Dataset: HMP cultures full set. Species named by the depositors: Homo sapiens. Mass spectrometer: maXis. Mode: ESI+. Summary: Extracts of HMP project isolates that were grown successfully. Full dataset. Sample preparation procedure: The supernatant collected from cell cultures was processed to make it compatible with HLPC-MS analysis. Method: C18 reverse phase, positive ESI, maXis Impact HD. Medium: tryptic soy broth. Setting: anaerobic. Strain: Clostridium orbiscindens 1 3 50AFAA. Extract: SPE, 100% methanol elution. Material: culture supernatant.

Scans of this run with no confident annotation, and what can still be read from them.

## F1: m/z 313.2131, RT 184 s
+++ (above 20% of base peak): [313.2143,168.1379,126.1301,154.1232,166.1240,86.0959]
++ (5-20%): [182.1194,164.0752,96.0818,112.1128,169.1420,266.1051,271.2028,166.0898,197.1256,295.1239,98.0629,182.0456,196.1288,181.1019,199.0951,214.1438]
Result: Ion C16H29N2O4+, likely [M+H]+ of C16H28N2O4; structure open.

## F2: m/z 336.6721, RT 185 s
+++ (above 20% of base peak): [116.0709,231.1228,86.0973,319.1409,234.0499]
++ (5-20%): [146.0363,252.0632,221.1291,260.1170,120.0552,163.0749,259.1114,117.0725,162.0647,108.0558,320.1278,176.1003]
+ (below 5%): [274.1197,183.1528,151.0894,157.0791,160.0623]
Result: Small ions: 116.0709 C5H10NO2+, 108.0558 C5H6N3+, 86.0973 C5H12N+. Formula: undetermined. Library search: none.

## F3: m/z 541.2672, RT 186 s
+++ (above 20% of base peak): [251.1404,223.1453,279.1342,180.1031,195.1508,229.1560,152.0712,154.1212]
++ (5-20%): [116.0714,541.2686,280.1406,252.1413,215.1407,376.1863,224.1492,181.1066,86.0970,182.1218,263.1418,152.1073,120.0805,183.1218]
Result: Small ions: 116.0714 C5H10NO2+, 86.0970 C5H12N+. Formula: undetermined. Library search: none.

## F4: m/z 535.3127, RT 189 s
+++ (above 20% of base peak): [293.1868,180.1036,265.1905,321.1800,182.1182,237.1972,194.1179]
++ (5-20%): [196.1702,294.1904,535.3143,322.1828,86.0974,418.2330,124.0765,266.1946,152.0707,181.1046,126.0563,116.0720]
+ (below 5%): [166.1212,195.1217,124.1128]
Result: Small ions: 126.0563 C6H8NO2+, 116.0720 C5H10NO2+, 86.0974 C5H12N+. Formula: undetermined. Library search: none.

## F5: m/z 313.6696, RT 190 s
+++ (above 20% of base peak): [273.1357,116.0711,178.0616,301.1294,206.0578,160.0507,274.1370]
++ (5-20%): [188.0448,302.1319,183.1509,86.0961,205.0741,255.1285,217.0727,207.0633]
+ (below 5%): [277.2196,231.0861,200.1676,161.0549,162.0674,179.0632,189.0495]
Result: Small ions: 86.0961 C5H12N+. Formula: undetermined. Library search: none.

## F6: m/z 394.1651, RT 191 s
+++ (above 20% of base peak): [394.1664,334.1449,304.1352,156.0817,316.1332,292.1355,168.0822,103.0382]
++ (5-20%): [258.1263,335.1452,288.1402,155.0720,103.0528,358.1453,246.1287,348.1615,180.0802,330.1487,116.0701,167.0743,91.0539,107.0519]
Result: Tentative composition C23H24NO5+.
Annotated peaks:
- 394.1664 C23H24NO5+ (precursor)
- 358.1453 C23H20NO3+
- 348.1615 C22H22NO3+
- 334.1449 C21H20NO3+
- 316.1332 C21H18NO2+
- 304.1352 C20H18NO2+
- 292.1355 C19H18NO2+
- 288.1402 C20H18NO+
- 258.1263 C16H18O3+•
- 246.1287 C18H16N+
- 180.0802 C10H12O3+•
- 168.0822 C12H10N+
- 167.0743 C12H9N+•
- 156.0817 C11H10N+
- 155.0720 C8H11O3+
- 91.0539 C7H7+

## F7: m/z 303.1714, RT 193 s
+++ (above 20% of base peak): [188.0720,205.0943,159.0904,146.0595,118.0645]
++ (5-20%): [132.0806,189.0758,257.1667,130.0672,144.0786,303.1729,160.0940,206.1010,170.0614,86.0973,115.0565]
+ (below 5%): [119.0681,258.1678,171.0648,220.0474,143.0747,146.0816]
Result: Ion C17H23N2O3+, likely [M+H]+ of C17H22N2O3; structure open. This scan alone may not settle the call.
Ranked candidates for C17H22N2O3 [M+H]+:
- 0.04 2-(hexanoylamino)-3-(1H-indol-3-yl)propanoic acid, CCCCCC(=O)NC(Cc1c[nH]c2ccccc12)C(=O)O (in silico)
- 0.03 3-(1H-indol-3-yl)-2-(3-methylpentanoylamino)propanoic acid, CCC(C)CC(=O)NC(Cc1c[nH]c2ccccc12)C(=O)O
- 0.03 3-(1H-indol-3-yl)-2-(4-methylpentanoylamino)propanoic acid, CC(C)CCC(=O)NC(Cc1c[nH]c2ccccc12)C(=O)O (in silico)
- 0.90 other
Annotated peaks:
- 303.1729 C17H23N2O3+ (precursor)
- 257.1667 C16H21N2O+
- 188.0720 C11H10NO2+
- 170.0614 C11H8NO+
- 132.0806 C9H10N+
- 86.0973 C5H12N+

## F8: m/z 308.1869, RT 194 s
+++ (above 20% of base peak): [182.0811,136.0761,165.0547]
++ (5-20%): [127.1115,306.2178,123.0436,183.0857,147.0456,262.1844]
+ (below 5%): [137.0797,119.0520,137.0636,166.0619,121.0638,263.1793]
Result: Tentatively Tyr-C8:0, CCCCCCCC(=O)NC(Cc1ccc(O)cc1)C(=O)O (C17H25NO4, [M+H]+). Likely class: Carboxylic acids and derivatives.
Ranked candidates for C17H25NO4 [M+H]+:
- 0.63 Tyr-C8:0, CCCCCCCC(=O)NC(Cc1ccc(O)cc1)C(=O)O
- 0.37 other
Annotated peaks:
- 182.0811 C9H12NO3+
- 165.0547 C9H9O3+
- 147.0456 C9H7O2+
- 136.0761 C8H10NO+
- 127.1115 C8H15O+

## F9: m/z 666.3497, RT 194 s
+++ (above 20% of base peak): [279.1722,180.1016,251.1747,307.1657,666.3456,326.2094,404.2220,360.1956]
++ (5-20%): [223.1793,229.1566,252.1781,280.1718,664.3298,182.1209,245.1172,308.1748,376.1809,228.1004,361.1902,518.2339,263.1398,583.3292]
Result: Tentative composition C35H48N5O8+.
Annotated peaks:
- 666.3456 C35H48N5O8+ (precursor)
- 376.1809 C21H22N5O2+
- 326.2094 C16H28N3O4+
- 280.1718 C19H22NO+
- 279.1722 C15H23N2O3+
- 263.1398 C14H19N2O3+
- 229.1566 C11H21N2O3+
- 223.1793 C8H23N4O3+
- 180.1016 C8H12N4O+•

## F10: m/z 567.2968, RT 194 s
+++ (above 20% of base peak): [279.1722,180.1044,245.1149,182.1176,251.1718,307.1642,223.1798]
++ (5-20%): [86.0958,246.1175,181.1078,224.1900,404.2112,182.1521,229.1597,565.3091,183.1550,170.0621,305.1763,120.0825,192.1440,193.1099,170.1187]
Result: Small ions: 86.0958 C5H12N+. Formula: undetermined. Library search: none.

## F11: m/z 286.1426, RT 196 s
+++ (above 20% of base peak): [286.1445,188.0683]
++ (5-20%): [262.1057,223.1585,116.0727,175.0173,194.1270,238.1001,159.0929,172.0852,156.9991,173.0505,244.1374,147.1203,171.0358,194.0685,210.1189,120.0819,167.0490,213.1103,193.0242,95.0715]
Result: Tentative composition C15H21NNaO3+.

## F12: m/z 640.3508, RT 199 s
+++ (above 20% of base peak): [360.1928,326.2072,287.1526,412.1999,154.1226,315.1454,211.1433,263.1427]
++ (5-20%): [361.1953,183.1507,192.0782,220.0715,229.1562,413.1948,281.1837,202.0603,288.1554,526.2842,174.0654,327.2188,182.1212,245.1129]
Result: Ion C32H46N7O7+, likely [M+H]+ of C32H45N7O7; structure open.
Annotated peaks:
- 413.1948 C20H25N6O4+
- 412.1999 C21H26N5O4+
- 281.1837 C10H25N4O5+
- 229.1562 C11H21N2O3+
- 211.1433 C9H17N5O+•
- 192.0782 C9H10N3O2+
- 183.1507 C10H19N2O+
- 154.1226 C9H16NO+

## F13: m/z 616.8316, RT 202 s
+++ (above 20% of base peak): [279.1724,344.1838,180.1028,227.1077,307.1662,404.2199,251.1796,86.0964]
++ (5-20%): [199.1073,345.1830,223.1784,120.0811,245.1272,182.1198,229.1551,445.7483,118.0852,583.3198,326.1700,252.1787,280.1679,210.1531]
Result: Small ions: 86.0964 C5H12N+. Formula: undetermined. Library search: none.

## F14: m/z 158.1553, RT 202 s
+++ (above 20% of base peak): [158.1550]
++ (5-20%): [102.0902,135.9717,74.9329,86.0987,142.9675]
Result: The ion is C9H20NO+. This scan alone may not settle the call.

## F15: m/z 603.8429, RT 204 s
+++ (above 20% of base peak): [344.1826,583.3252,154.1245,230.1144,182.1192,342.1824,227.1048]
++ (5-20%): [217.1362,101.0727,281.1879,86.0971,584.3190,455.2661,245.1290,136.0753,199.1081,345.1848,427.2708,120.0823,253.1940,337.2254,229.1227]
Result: Small ions: 154.1245 C9H16NO+, 86.0971 C5H12N+. Formula: undetermined. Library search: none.

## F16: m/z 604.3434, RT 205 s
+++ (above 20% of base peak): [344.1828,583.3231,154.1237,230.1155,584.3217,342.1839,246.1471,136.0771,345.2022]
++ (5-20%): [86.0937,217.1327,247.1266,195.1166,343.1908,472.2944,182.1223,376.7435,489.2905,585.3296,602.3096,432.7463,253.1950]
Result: Small ions: 136.0771 C8H10NO+. Formula: undetermined. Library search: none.

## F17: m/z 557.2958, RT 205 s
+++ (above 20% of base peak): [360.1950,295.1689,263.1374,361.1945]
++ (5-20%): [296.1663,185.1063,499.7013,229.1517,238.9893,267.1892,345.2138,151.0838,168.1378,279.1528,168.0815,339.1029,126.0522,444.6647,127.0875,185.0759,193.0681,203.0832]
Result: Tentative composition C29H41N4O7+. This scan alone may not settle the call.
Annotated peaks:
- 361.1945 C23H25N2O2+
- 360.1950 C19H26N3O4+
- 345.2138 C15H29N4O5+
- 296.1663 C19H22NO2+
- 263.1374 C9H19N4O5+
- 203.0832 C11H11N2O2+
- 168.0815 C12H10N+
- 127.0875 C6H11N2O+

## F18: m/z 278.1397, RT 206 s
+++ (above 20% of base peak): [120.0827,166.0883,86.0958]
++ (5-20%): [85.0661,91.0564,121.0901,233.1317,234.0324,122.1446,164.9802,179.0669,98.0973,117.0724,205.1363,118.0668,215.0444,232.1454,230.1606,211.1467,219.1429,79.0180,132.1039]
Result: Ion C15H20NO4+, likely [M+H]+ of C15H19NO4; structure open. Much of the strong signal is not assigned to this ion.

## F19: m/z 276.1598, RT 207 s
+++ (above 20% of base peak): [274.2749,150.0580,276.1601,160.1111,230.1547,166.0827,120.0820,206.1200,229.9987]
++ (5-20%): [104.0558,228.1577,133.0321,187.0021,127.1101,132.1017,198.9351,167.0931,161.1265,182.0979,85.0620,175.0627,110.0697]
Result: Precursor loses CH2O2 to 230.1547, CH4S to 228.1577. Formula: undetermined. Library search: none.

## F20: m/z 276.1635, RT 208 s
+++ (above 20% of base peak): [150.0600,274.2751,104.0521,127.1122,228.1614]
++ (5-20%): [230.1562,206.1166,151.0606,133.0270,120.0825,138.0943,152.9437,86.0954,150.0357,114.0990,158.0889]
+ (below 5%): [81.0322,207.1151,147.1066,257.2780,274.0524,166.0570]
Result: Precursor loses CH4S to 228.1614. Formula: undetermined. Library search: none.

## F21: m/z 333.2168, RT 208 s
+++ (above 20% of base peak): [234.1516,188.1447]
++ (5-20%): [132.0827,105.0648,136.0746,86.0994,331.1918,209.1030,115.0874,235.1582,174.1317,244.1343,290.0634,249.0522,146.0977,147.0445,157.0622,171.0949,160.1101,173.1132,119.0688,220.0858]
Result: Ion C19H29N2O3+, likely [M+H]+ of C19H28N2O3; structure open. This scan alone may not settle the call.
Annotated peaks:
- 244.1343 C15H18NO2+
- 235.1582 C14H21NO2+•
- 234.1516 C14H20NO2+
- 188.1447 C13H18N+
- 157.0622 C6H9N2O3+
- 147.0445 C9H7O2+
- 146.0977 C10H12N+
- 115.0874 C5H11N2O+

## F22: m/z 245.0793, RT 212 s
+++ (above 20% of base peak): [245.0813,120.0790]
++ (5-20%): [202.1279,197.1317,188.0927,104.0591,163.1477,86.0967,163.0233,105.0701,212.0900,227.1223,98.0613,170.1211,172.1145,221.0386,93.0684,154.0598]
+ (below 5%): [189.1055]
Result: Precursor loses C2H8NO4P to 104.0591. Small ions: 105.0701 C8H9+, 98.0613 C5H8NO+, 86.0967 C5H12N+. Formula: undetermined. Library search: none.
